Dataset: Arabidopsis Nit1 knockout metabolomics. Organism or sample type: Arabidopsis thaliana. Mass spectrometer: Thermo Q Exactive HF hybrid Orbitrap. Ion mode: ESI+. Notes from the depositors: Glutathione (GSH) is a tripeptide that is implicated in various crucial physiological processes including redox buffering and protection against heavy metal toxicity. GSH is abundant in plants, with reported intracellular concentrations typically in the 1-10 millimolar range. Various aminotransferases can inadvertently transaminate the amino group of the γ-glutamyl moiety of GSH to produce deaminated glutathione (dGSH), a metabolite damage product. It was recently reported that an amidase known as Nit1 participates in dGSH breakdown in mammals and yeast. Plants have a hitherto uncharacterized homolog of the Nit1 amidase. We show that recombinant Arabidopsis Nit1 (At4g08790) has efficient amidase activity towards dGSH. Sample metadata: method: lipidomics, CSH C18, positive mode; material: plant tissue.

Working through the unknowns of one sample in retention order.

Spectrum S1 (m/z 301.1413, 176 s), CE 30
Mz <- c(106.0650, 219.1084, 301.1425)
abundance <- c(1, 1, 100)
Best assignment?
Composition C16H22NaO4+; not identified further. This ion alone may not settle the call.

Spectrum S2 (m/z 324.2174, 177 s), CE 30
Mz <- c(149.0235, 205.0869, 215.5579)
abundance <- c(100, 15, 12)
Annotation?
Ion formula probably C18H30NO4+. Likely class: Benzene and substituted derivatives. Confidence 0.77.
Assigned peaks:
- 149.0235 C8H5O3+ (C10H25NO lost)

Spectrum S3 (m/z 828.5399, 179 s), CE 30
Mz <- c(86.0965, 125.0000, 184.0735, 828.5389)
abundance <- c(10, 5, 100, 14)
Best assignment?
Likely the lipid PC 36:5;O3 (C44H78NO11P, [M+H]+). Confidence 0.79.
Assigned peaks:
- 828.5389 C44H79NO11P+ (precursor)
- 184.0735 C5H15NO4P+
- 125.0000 C2H6O4P+
- 86.0965 C5H12N+

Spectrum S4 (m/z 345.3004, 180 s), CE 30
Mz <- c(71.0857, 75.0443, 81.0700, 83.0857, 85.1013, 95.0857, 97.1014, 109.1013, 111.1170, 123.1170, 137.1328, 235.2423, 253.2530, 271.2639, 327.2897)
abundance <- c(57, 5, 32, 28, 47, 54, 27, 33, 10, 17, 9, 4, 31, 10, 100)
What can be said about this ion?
Likely the lipid MG 17:0 (C20H40O4, [M+H]+). Confidence 0.76.
Assigned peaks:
- 327.2897 C20H39O3+ (H2O lost)
- 271.2639 C17H35O2+ (C3H6O2 lost)
- 253.2530 C17H33O+ (C3H8O3 lost)
- 235.2423 C17H31+ (C3H10O4 lost)
- 137.1328 C10H17+
- 123.1170 C9H15+
- 111.1170 C8H15+
- 109.1013 C8H13+
- 97.1014 C7H13+
- 95.0857 C7H11+
- 85.1013 C6H13+
- 83.0857 C6H11+
- 81.0700 C6H9+
- 75.0443 C3H7O2+
- 71.0857 C5H11+

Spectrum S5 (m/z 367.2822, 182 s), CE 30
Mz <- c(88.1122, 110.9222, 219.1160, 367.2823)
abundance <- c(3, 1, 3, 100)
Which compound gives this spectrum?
Composition C20H40NaO4+; not identified further. This ion alone may not settle the call.

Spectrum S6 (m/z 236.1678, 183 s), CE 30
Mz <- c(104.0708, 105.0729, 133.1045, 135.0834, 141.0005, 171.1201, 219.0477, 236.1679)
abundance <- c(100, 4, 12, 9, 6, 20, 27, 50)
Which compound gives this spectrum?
Candidate ion formulas, none certain: C11H26NO2S+ 0.56. Assuming C11H26NO2S+: fragment formulas: 171.1201 C10H19S+, 135.0834 C6H15OS+, 133.1045 C7H17S+, 104.0708 C4H10NO2+.

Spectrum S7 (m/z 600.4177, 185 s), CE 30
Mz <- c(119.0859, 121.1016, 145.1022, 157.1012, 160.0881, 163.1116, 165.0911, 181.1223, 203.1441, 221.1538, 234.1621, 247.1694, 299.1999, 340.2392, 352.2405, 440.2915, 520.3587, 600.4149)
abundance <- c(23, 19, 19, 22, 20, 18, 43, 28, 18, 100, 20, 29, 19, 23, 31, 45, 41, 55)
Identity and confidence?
By mass alone: 163.1116 C11H15O+, 157.1012 C12H13+, 121.1016 C9H13+, 119.0859 C9H11+.

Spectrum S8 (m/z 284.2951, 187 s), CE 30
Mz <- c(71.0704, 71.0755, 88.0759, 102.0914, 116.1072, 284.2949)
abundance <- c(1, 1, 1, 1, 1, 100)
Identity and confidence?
Ion C18H38NO+, likely [M+H]+ of C18H37NO; structure open. Confidence 0.99.
Assigned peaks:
- 284.2949 C18H38NO+ (precursor)
- 116.1072 C6H14NO+ (C12H24 lost)
- 102.0914 C5H12NO+ (C13H26 lost)
- 88.0759 C4H10NO+ (C14H28 lost)
Candidates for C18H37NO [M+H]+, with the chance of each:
- N,N-dimethylhexadecanamide, CCCCCCCCCCCCCCCC(=O)N(C)C 10%
- not listed 90%

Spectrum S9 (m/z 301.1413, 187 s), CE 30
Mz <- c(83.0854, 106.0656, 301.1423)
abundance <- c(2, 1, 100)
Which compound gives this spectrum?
Tentatively Dibutyl phthalate, CCCCOC(=O)c1ccccc1C(=O)OCCCC or a related isomer (C16H22O4, [M+Na]+). Likely class: Benzene and substituted derivatives. This ion alone may not settle the call. Confidence 0.59.
Assigned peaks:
- 301.1423 C16H22NaO4+ (precursor)
- 83.0854 C6H11+

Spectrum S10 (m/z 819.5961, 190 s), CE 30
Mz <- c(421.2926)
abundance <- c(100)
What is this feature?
Ion formula probably C46H84NaO10+.
Assigned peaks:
- 421.2926 C23H42NaO5+

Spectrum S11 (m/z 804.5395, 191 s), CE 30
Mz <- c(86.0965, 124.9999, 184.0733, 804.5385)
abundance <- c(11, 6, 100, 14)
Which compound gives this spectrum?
Tentatively CCCCCCCCCCCCCC(=O)OCC(COP(=O)([O-])OCC[N+](C)(C)C)OC(=O)CCCC=CCC1C(O)CC(O)C1C=CC(O)CCCCC or a related isomer (C42H78NO11P, [M+H]+). This ion alone may not settle the call. Confidence 0.50.
Assigned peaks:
- 804.5385 C42H79NO11P+ (precursor)
- 184.0733 C5H15NO4P+
- 124.9999 C2H6O4P+
- 86.0965 C5H12N+

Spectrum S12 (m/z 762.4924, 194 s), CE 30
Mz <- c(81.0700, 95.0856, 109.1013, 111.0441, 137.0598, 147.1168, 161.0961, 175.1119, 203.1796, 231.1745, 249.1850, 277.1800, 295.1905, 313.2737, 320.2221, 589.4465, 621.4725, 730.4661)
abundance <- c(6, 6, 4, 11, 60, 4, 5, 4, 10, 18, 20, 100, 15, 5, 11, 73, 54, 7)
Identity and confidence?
Tentatively CCCCCCCCCCCCCC(=O)OCC(COP(=O)(O)OCCN)OC(=O)CCCC=CCC1C(O)CC(O)C1C=CC(O)CCCCC or a related isomer (C39H72NO11P, [M+H]+). This ion alone may not settle the call. Confidence 0.51.
Assigned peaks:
- 730.4661 C38H69NO10P+ (CH4O lost)
- 621.4725 C37H65O7+ (C2H8NO4P lost)
- 589.4465 C36H61O6+ (C3H12NO5P lost)
- 320.2221 C19H30NO3+
- 313.2737 C19H37O3+
- 295.1905 C17H27O4+
- 277.1800 C17H25O3+
- 249.1850 C16H25O2+
- 231.1745 C16H23O+
- 203.1796 C15H23+
- 175.1119 C12H15O+
- 161.0961 C11H13O+
- 147.1168 C11H15+
- 137.0598 C8H9O2+
- 111.0441 C6H7O2+
- 109.1013 C8H13+
- 95.0856 C7H11+
- 81.0700 C6H9+

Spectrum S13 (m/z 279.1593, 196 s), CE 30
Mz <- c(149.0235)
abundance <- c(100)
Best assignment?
Tentatively Dibutyl phthalate, CCCCOC(=O)c1ccccc1C(=O)OCCCC or a related isomer (C16H22O4, [M+H]+). A better scan would help confirm this. Confidence 0.57.
Assigned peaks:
- 149.0235 C8H5O3+ (C8H18O lost)
Candidates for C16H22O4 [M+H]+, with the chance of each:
- Dibutyl phthalate, CCCCOC(=O)c1ccccc1C(=O)OCCCC 44%
- Diisobutyl phthalate, CC(C)COC(=O)c1ccccc1C(=O)OCC(C)C 6%
- Octyl hydrogen phthalate, CCCCCCCCOC(=O)c1ccccc1C(=O)O 5%
- not listed 45%

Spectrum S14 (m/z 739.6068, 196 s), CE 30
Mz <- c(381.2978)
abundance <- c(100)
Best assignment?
Tentatively the lipid MG 18:0 (C21H42O4, [2M+Na]+). This ion alone may not settle the call. Confidence 0.69.
Assigned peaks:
- 381.2978 C21H42NaO4+

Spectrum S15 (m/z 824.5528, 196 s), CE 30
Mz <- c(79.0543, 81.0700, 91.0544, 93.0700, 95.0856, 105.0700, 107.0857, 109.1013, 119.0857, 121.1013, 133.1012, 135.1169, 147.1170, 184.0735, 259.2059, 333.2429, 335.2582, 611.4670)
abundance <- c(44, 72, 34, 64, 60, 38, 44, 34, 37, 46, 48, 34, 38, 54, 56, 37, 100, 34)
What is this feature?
By mass alone: 147.1170 C11H15+, 135.1169 C10H15+, 133.1012 C10H13+, 121.1013 C9H13+, 119.0857 C9H11+, 109.1013 C8H13+, 107.0857 C8H11+, 105.0700 C8H9+, 95.0856 C7H11+, 93.0700 C7H9+, 91.0544 C7H7+, 81.0700 C6H9+, 79.0543 C6H7+.

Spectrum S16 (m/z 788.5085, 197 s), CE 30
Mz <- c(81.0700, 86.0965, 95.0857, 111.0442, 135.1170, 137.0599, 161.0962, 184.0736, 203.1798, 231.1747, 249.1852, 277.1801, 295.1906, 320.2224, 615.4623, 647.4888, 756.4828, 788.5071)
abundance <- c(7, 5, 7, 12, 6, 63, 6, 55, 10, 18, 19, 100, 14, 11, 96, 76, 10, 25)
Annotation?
Ion formula probably C41H75NO11P+. Confidence 0.71.
Assigned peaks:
- 788.5071 C41H75NO11P+ (precursor)
- 756.4828 C40H71NO10P+ (CH4O lost)
- 647.4888 C39H67O7+ (C2H8NO4P lost)
- 615.4623 C38H63O6+ (C3H12NO5P lost)
- 320.2224 C19H30NO3+
- 295.1906 C17H27O4+
- 277.1801 C17H25O3+
- 249.1852 C16H25O2+
- 231.1747 C16H23O+
- 203.1798 C15H23+
- 184.0736 C5H15NO4P+
- 161.0962 C11H13O+
- 137.0599 C8H9O2+
- 135.1170 C10H15+
- 111.0442 C6H7O2+
- 95.0857 C7H11+
- 86.0965 C5H12N+
- 81.0700 C6H9+

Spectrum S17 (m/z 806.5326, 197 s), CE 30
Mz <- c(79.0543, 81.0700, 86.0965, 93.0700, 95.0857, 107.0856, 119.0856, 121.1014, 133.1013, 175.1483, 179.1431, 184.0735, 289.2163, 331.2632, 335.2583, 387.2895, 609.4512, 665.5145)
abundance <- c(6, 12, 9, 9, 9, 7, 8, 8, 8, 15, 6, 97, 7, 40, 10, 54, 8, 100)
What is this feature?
Ion formula probably C45H77NO9P+. Confidence 0.86.
Assigned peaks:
- 665.5145 C43H69O5+ (C2H8NO4P lost)
- 387.2895 C25H39O3+
- 335.2583 C21H35O3+
- 331.2632 C22H35O2+
- 289.2163 C19H29O2+
- 184.0735 C5H15NO4P+
- 179.1431 C12H19O+
- 175.1483 C13H19+
- 133.1013 C10H13+
- 121.1014 C9H13+
- 119.0856 C9H11+
- 107.0856 C8H11+
- 95.0857 C7H11+
- 93.0700 C7H9+
- 86.0965 C5H12N+
- 81.0700 C6H9+
- 79.0543 C6H7+

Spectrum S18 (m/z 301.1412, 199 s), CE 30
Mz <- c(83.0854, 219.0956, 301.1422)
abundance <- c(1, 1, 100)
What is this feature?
Tentatively Dibutyl phthalate, CCCCOC(=O)c1ccccc1C(=O)OCCCC or a related isomer (C16H22O4, [M+Na]+). This ion alone may not settle the call. Confidence 0.57.
Assigned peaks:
- 301.1422 C16H22NaO4+ (precursor)
- 83.0854 C6H11+

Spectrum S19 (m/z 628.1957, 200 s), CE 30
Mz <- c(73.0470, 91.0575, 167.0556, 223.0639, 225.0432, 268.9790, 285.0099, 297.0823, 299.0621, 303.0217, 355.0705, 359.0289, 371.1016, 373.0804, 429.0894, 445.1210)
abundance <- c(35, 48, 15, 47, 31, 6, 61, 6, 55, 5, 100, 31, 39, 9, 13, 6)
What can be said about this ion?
Reads as siloxane background ion. Confidence 0.95.

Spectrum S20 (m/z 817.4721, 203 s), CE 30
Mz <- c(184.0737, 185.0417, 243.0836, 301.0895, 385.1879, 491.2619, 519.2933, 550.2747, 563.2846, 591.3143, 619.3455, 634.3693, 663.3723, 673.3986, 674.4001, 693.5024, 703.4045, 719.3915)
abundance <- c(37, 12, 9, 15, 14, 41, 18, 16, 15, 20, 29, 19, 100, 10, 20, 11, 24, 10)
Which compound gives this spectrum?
Unknown.

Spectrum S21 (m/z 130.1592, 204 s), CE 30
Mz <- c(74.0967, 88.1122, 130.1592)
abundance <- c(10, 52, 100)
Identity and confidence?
Composition C8H20N+; not identified further. Likely class: Organonitrogen compounds. Confidence 1.00.
Assigned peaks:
- 130.1592 C8H20N+ (precursor)
- 88.1122 C5H14N+ (C3H6 lost)
- 74.0967 C4H12N+ (C4H8 lost)

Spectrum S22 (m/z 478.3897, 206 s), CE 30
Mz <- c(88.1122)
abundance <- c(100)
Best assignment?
Ion formula probably C29H52NO4+. Confidence 0.89.
Assigned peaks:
- 88.1122 C5H14N+

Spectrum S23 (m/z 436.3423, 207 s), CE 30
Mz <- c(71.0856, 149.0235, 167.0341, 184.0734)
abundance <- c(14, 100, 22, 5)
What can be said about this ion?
Ion C26H46NO4+, likely [M+NH4]+ of C26H42O4; structure open. Confidence 0.93.
Assigned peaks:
- 167.0341 C8H7O4+
- 149.0235 C8H5O3+
- 71.0856 C5H11+
Candidates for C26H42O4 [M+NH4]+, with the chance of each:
- Dinonyl phthalate, CCCCCCCCCOC(=O)c1ccccc1C(=O)OCCCCCCCCC 11%
- Octyl decyl phthalate, CCCCCCCCCCOC(=O)c1ccccc1C(=O)OCCCCCCCC 5%
- 1-O-heptyl 2-O-undecyl benzene-1,2-dicarboxylate, CCCCCCCCCCCOC(=O)c1ccccc1C(=O)OCCCCCCC 4%
- bis(2-ethylheptyl) benzene-1,2-dicarboxylate, CCCCCC(CC)COC(=O)c1ccccc1C(=O)OCC(CC)CCCCC 3%
- not listed 77%

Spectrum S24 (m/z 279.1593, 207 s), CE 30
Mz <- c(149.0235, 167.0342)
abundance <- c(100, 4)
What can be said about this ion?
Tentatively MEHP, CCCCC(CC)COC(=O)c1ccccc1C(=O)O (C16H22O4, [M+H]+). Likely class: Benzene and substituted derivatives. Confidence 0.66.
Assigned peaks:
- 167.0342 C8H7O4+ (C8H16 lost)
- 149.0235 C8H5O3+ (C8H18O lost)
Candidates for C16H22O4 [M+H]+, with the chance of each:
- MEHP, CCCCC(CC)COC(=O)c1ccccc1C(=O)O 66%
- Octyl hydrogen phthalate, CCCCCCCCOC(=O)c1ccccc1C(=O)O 4%
- not listed 30%

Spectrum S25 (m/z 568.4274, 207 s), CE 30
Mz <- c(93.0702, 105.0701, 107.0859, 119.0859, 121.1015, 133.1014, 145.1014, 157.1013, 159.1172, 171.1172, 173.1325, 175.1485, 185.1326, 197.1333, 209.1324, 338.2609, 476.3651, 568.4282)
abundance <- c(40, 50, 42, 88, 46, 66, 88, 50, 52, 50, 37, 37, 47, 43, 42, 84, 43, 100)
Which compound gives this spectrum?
Candidate ion formulas, none certain: C38H54N3O+ 0.18. By mass alone: 173.1325 C13H17+, 171.1172 C13H15+, 159.1172 C12H15+, 157.1013 C12H13+, 145.1014 C11H13+, 133.1014 C10H13+, 121.1015 C9H13+, 119.0859 C9H11+, 107.0859 C8H11+, 105.0701 C8H9+, 93.0702 C7H9+.
